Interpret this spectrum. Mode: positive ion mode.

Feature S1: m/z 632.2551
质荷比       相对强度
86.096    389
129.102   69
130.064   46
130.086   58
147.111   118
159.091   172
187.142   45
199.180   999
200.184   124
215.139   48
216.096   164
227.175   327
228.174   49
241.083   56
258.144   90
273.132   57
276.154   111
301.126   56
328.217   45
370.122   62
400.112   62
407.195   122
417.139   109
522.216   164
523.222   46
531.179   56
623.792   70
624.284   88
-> By mass alone: 159.091 C10H11N2+, 86.096 C5H12N+. Often a marker: 159.091 (tryptophan immonium), 86.096 (leucine or isoleucine immonium); isomers are possible. No confident formula. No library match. RT 227 s.

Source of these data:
Source given for the study: food metagenome
Instrument: maXis
Study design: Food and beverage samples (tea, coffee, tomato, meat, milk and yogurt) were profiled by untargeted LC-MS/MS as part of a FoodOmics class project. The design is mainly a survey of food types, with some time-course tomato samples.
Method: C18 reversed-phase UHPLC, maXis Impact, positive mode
Material: turkey
Extract: ethanol
Dataset: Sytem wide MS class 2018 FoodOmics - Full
